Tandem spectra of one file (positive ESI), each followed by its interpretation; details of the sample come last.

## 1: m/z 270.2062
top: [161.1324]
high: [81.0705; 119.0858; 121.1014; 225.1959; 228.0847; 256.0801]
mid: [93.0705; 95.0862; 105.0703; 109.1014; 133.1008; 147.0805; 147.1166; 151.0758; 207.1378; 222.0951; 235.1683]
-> Likely formula C15H24O3 ([M+NH4]+, ion C15H28NO3+). Estimated probability 0.88. Retention time: 6.2 min.
Assigned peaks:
235.1683 = C15H23O2+ (loss of H2O + NH3)
207.1378 = C13H19O2+ (loss of C2H9NO)
161.1324 = C12H17+
147.1166 = C11H15+
147.0805 = C10H11O+
133.1008 = C10H13+
121.1014 = C9H13+
119.0858 = C9H11+
109.1014 = C8H13+
105.0703 = C8H9+
95.0862 = C7H11+
93.0705 = C7H9+
81.0705 = C6H9+

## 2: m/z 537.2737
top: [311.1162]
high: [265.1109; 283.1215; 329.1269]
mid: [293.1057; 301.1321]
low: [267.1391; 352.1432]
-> Formula candidates: C26H41N4O6S+ (score 0.14, explains 93%). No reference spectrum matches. Retention time: 5.4 min.

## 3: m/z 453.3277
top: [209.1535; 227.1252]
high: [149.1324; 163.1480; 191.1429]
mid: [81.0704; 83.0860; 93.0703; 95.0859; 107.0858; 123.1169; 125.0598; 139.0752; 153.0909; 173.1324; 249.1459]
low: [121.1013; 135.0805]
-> Low-mass fragments fit 173.1324 C13H17+, 163.1480 C12H19+, 149.1324 C11H17+, 125.0598 C7H9O2+, 123.1169 C9H15+, 107.0858 C8H11+, 95.0859 C7H11+, 93.0703 C7H9+, 83.0860 C6H11+, 81.0704 C6H9+. No confident formula. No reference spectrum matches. Retention time: 5.3 min.

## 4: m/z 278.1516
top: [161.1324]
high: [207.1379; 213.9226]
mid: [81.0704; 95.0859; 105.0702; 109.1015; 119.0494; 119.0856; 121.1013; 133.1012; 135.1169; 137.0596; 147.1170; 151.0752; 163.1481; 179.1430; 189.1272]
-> Low-mass fragments fit 163.1481 C12H19+, 161.1324 C12H17+, 135.1169 C10H15+, 133.1012 C10H13+, 121.1013 C9H13+, 119.0856 C9H11+, 109.1015 C8H13+, 105.0702 C8H9+, 95.0859 C7H11+, 81.0704 C6H9+. Formula candidates: C12H25NO4P+ (score 0.38, explains 90%). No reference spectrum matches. Retention time: 5.7 min.

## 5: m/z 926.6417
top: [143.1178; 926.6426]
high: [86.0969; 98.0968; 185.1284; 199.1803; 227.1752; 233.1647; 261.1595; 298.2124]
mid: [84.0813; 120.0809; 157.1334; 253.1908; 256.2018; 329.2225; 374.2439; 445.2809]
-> Low-mass fragments fit 157.1334 C8H17N2O+, 143.1178 C7H15N2O+, 120.0809 C8H10N+, 98.0968 C6H12N+, 86.0969 C5H12N+, 84.0813 C5H10N+. Commonly read as 86.0969 (leucine or isoleucine immonium), though other structures fit. No confident formula. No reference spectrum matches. Retention time: 5.6 min.

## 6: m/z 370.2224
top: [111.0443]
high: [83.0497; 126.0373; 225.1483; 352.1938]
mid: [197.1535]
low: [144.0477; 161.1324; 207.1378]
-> Low-mass fragments fit 111.0443 C6H7O2+, 83.0497 C5H7O+. No confident formula. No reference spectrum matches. Retention time: 5.9 min.

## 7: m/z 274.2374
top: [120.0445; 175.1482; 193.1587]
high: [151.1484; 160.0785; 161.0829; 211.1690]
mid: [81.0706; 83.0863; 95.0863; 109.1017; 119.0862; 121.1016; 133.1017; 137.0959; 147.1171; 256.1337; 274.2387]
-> Likely formula C15H28O3 ([M+NH4]+, ion C15H32NO3+). Estimated probability 0.75. Retention time: 5.5 min.
Structure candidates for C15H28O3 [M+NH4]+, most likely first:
CCOC(=O)CCCCCCCCCCC(C)=O (in silico) 12%
something else 88%
Assigned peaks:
274.2387 = precursor
211.1690 = C13H23O2+ (loss of C2H9NO)
193.1587 = C13H21O+ (loss of C2H11NO2)
175.1482 = C13H19+ (loss of C2H13NO3)
147.1171 = C11H15+
137.0959 = C9H13O+
133.1017 = C10H13+
121.1016 = C9H13+
119.0862 = C9H11+
109.1017 = C8H13+
95.0863 = C7H11+
83.0863 = C6H11+
81.0706 = C6H9+

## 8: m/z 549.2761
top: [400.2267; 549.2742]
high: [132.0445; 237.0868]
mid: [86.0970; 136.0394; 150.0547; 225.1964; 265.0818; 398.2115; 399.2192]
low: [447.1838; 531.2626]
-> Low-mass fragments fit 86.0970 C5H12N+. Formula candidates: C35H37N2O4+ (score 0.33, explains 89%). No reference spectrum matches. Retention time: 6.0 min.

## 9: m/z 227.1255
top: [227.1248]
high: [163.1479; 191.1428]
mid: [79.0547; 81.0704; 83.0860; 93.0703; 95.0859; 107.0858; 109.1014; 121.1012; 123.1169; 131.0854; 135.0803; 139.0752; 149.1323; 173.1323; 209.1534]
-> Ion formula probably C10H20NaO4+. The call may need more than this one scan. Estimated probability 0.77. Retention time: 5.2 min.
Assigned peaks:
227.1248 = precursor
139.0752 = C8H11O2+ (loss of C2H9NaO2)
135.0803 = C9H11O+ (loss of CH9NaO3)
131.0854 = C10H11+ (loss of H9NaO4)
123.1169 = C9H15+
121.1012 = C9H13+
109.1014 = C8H13+
107.0858 = C8H11+
95.0859 = C7H11+
93.0703 = C7H9+
83.0860 = C6H11+
81.0704 = C6H9+
79.0547 = C6H7+

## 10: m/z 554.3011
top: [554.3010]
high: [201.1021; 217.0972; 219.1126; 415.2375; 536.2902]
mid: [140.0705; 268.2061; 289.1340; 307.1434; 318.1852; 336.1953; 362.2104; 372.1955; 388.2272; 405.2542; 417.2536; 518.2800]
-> Likely formula C34H39N3O4 ([M+H]+, ion C34H40N3O4+). Estimated probability 0.71. Retention time: 6.1 min.
Assigned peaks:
554.3010 = precursor
536.2902 = C34H38N3O3+ (loss of H2O)
518.2800 = C34H36N3O2+ (loss of 2 H2O)
417.2536 = C27H33N2O2+
415.2375 = C27H31N2O2+
405.2542 = C26H33N2O2+
388.2272 = C26H30NO2+
372.1955 = C25H26NO2+
362.2104 = C24H28NO2+
336.1953 = C22H26NO2+
318.1852 = C22H24NO+
307.1434 = C19H19N2O2+
289.1340 = C19H17N2O+
268.2061 = C19H26N+
219.1126 = C12H15N2O2+
217.0972 = C12H13N2O2+
201.1021 = C12H13N2O+
140.0705 = C7H10NO2+

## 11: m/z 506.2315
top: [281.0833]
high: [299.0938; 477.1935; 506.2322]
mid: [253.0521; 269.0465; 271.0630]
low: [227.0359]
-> Formula candidates: C25H36N3O6S+ (score 0.25, explains 95%). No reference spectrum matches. Retention time: 5.3 min.

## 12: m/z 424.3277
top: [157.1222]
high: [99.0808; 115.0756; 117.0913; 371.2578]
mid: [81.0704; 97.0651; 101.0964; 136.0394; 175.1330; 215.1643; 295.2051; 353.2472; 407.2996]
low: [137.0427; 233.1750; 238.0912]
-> [M+NH4]+ of C21H42O7; best candidate, uncertain: C=CCOCC(C)OCC(C)OCC(C)OCC(C)OCC(C)OCC(C)O. Class: Organooxygen compounds. Estimated probability 0.60. Retention time: 6.2 min.
Structure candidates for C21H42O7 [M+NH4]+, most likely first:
C=CCOCC(C)OCC(C)OCC(C)OCC(C)OCC(C)OCC(C)O 60%
something else 40%
Assigned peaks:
407.2996 = C21H43O7+ (loss of NH3)
215.1643 = C12H23O3+
175.1330 = C9H19O3+
157.1222 = C9H17O2+
117.0913 = C6H13O2+
115.0756 = C6H11O2+
101.0964 = C6H13O+
99.0808 = C6H11O+
97.0651 = C6H9O+
81.0704 = C6H9+

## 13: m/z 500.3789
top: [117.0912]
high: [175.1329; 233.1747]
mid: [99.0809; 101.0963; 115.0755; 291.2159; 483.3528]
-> [M+NH4]+ of C24H50O9, probably PPG (8), CC(O)COC(C)COC(C)COC(C)COC(C)COC(C)COC(C)COC(C)CO. Class: Organooxygen compounds. Estimated probability 0.77. Retention time: 5.5 min.
Structure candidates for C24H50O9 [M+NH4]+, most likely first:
PPG (8), CC(O)COC(C)COC(C)COC(C)COC(C)COC(C)COC(C)COC(C)CO 77%
OCCCOCCCOCCCOCCCOCCCOCCCOCCCOCCCO 5%
CC(O)COC(C)COC(C)COC(C)COCC(C)OCC(C)OCC(C)OCC(C)O 4%
something else 14%
Assigned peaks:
483.3528 = C24H51O9+ (loss of NH3)
233.1747 = C12H25O4+
175.1329 = C9H19O3+
117.0912 = C6H13O2+
115.0755 = C6H11O2+
101.0963 = C6H13O+
99.0809 = C6H11O+

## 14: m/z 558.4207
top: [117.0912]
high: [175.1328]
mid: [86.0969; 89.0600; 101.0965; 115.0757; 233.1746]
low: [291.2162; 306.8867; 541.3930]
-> [M+NH4]+ of C27H56O10; best candidate, uncertain: PPG (9), CC(O)COC(C)COC(C)COC(C)COC(C)COC(C)COC(C)COC(C)COC(C)CO. Class: Organooxygen compounds. Estimated probability 0.66. Retention time: 5.8 min.
Structure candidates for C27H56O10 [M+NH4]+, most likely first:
PPG (9), CC(O)COC(C)COC(C)COC(C)COC(C)COC(C)COC(C)COC(C)COC(C)CO 66%
something else 34%
Assigned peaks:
233.1746 = C12H25O4+
175.1328 = C9H19O3+
117.0912 = C6H13O2+
115.0757 = C6H11O2+
101.0965 = C6H13O+
89.0600 = C4H9O2+

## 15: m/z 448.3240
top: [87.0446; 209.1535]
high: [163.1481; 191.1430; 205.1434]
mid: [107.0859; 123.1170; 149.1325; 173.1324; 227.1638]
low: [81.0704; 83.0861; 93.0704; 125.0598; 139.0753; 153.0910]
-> Formula candidates: C27H46NO2S+ (score 0.74, explains 88%). The first would be C27H45NO2S as [M+H]+. If C27H46NO2S+: fragment formulas: 209.1535 C13H21O2+, 191.1430 C13H19O+, 173.1324 C13H17+, 163.1481 C12H19+, 149.1325 C11H17+, 123.1170 C9H15+, 107.0859 C8H11+, 87.0446 C4H7O2+. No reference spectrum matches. Retention time: 5.3 min.

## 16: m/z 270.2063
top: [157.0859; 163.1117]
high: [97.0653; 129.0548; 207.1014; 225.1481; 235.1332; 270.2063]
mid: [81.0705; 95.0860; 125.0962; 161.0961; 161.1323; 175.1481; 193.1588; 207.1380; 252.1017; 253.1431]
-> The ion is C15H28NO3+. This scan alone may not settle the call. Retention time: 5.7 min.

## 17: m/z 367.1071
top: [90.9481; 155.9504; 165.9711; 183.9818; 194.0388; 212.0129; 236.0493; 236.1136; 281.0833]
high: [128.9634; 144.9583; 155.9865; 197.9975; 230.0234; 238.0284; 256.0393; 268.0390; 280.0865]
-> Probably not a sample metabolite as such: iron adduct ion, FeC16H25NO5+. Estimated probability 0.84. Retention time: 5.4 min.

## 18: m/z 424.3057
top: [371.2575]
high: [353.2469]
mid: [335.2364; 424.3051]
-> [M+NH4]+ of C24H38O5; best candidate, uncertain: 3-Dehydrocholic acid, CC(CCC(=O)O)C1CCC2C3C(O)CC4CC(=O)CCC4(C)C3CC(O)C12C. Class: Steroids and steroid derivatives. Estimated probability 0.53. Retention time: 6.0 min.
Structure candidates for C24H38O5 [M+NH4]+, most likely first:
3-Dehydrocholic acid, CC(CCC(=O)O)C1CCC2C3C(O)CC4CC(=O)CCC4(C)C3CC(O)C12C 53%
something else 47%
Assigned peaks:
424.3051 = precursor
371.2575 = C24H35O3+ (loss of 2 H2O + NH3)
353.2469 = C24H33O2+ (loss of H9NO3)
335.2364 = C24H31O+ (loss of H11NO4)

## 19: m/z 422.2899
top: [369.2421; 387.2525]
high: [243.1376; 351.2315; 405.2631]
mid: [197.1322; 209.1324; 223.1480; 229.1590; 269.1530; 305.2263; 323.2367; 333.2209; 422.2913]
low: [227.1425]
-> Tentatively 3a-7,12-diketo-cholanic-acid, CC(CCC(=O)O)C1CCC2C3C(=O)CC4CC(O)CCC4(C)C3CC(=O)C12C or a related isomer (C24H36O5, [M+NH4]+). Class: Steroids and steroid derivatives. Estimated probability 0.70. Retention time: 5.7 min.
Structure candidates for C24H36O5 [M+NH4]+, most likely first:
3a-7,12-diketo-cholanic-acid, CC(CCC(=O)O)C1CCC2C3C(=O)CC4CC(O)CCC4(C)C3CC(=O)C12C 46%
something else 54%
Assigned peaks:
422.2913 = precursor
405.2631 = C24H37O5+ (loss of NH3)
387.2525 = C24H35O4+ (loss of H2O + NH3)
369.2421 = C24H33O3+ (loss of 2 H2O + NH3)
351.2315 = C24H31O2+ (loss of H9NO3)
333.2209 = C24H29O+ (loss of H11NO4)
323.2367 = C23H31O+ (loss of CH9NO4)
305.2263 = C23H29+
229.1590 = C16H21O+
223.1480 = C17H19+
209.1324 = C16H17+
197.1322 = C15H17+

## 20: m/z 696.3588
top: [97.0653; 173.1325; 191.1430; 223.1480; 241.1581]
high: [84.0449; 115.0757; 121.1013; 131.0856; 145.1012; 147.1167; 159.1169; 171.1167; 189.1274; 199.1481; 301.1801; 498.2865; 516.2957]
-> Ion formula probably C35H54NO13+. Estimated probability 0.81. Retention time: 6.1 min.
Assigned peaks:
516.2957 = C29H42NO7+
498.2865 = C29H40NO6+
301.1801 = C19H25O3+
241.1581 = C17H21O+
223.1480 = C17H19+
199.1481 = C15H19+
191.1430 = C13H19O+
189.1274 = C13H17O+
173.1325 = C13H17+
171.1167 = C13H15+
159.1169 = C12H15+
147.1167 = C11H15+
145.1012 = C11H13+
131.0856 = C10H11+
121.1013 = C9H13+
115.0757 = C6H11O2+
97.0653 = C6H9O+

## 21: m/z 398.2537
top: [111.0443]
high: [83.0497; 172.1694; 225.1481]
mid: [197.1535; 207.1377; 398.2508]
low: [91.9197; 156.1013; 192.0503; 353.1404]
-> Ion formula probably C21H36NO6+. Estimated probability 0.58. Retention time: 5.9 min.
Assigned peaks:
398.2508 = precursor
225.1481 = C13H21O3+
207.1377 = C13H19O2+
197.1535 = C12H21O2+
172.1694 = C10H22NO+
111.0443 = C6H7O2+
83.0497 = C5H7O+

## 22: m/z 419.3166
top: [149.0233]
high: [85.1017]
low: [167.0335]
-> Likely formula C26H42O4 ([M+H]+, ion C26H43O4+). Class: Benzene and substituted derivatives. Estimated probability 0.98. Retention time: 6.2 min.
Structure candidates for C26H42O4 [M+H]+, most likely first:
Diisononyl phthalate, CC(C)CCCCCCOC(=O)c1ccccc1C(=O)OCCCCCCC(C)C 30%
Bis(3,5,5-trimethylhexyl) phthalate, CC(CCOC(=O)c1ccccc1C(=O)OCCC(C)CC(C)(C)C)CC(C)(C)C 6%
Dinonyl phthalate, CCCCCCCCCOC(=O)c1ccccc1C(=O)OCCCCCCCCC 5%
something else 59%
Assigned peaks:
149.0233 = C8H5O3+
85.1017 = C6H13+

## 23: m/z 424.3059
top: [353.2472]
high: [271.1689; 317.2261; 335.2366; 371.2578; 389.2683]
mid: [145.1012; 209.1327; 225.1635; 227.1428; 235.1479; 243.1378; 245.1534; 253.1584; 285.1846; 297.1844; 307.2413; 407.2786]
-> [M+NH4]+ of C24H38O5; best candidate, uncertain: 7-Ketodeoxycholic acid, CC(CCC(=O)O)C1CCC2C3C(=O)CC4CC(O)CCC4(C)C3CC(O)C12C. Class: Steroids and steroid derivatives. Estimated probability 0.66. Retention time: 5.7 min.
Structure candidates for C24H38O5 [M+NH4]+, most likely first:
7-Ketodeoxycholic acid, CC(CCC(=O)O)C1CCC2C3C(=O)CC4CC(O)CCC4(C)C3CC(O)C12C 66%
something else 34%
Assigned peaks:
407.2786 = C24H39O5+ (loss of NH3)
389.2683 = C24H37O4+ (loss of H2O + NH3)
371.2578 = C24H35O3+ (loss of 2 H2O + NH3)
353.2472 = C24H33O2+ (loss of H9NO3)
335.2366 = C24H31O+ (loss of H11NO4)
307.2413 = C23H31+
227.1428 = C16H19O+
225.1635 = C17H21+
209.1327 = C16H17+
145.1012 = C11H13+

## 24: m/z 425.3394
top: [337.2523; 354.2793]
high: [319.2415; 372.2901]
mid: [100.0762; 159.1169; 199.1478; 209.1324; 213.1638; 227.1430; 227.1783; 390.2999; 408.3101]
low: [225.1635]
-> [M+NH4]+ of C24H41NO4; best candidate, uncertain: CC(CCC(N)=O)C1CCC2C3C(O)CC4CC(O)CCC4(C)C3CC(O)C12C. Estimated probability 0.57. Retention time: 5.5 min.
Structure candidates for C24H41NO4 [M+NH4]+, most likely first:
CC(CCC(N)=O)C1CCC2C3C(O)CC4CC(O)CCC4(C)C3CC(O)C12C 57%
something else 43%
Assigned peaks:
408.3101 = C24H42NO4+ (loss of NH3)
390.2999 = C24H40NO3+ (loss of H2O + NH3)
372.2901 = C24H38NO2+ (loss of 2 H2O + NH3)
354.2793 = C24H36NO+ (loss of H9NO3)
227.1430 = C16H19O+
213.1638 = C16H21+
209.1324 = C16H17+
199.1478 = C15H19+
159.1169 = C12H15+
100.0762 = C5H10NO+

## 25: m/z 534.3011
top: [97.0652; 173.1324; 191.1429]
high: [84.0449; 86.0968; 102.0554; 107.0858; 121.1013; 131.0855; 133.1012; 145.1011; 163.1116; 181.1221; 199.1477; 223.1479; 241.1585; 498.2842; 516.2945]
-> Low-mass fragments fit 173.1324 C13H17+, 163.1116 C11H15O+, 145.1011 C11H13+, 133.1012 C10H13+, 131.0855 C10H11+, 121.1013 C9H13+, 107.0858 C8H11+, 102.0554 C4H8NO2+, 97.0652 C6H9O+, 86.0968 C5H12N+, 84.0449 C4H6NO+. Commonly read as 86.0968 (leucine or isoleucine immonium), 84.0449 (glutamate or glutamine fragment), though other structures fit. Formula candidates: C36H40NO3+ (score 0.15, explains 90%). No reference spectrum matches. Retention time: 6.1 min.

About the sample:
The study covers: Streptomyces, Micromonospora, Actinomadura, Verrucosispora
Acquired on: Q Exactive
Sample metadata: method: Q Exactive, C18, positive mode; strain: PTE-040; material: bacterial culture crude extract; medium: medium A1; time: 7 days; extract: ethyl acetate
Data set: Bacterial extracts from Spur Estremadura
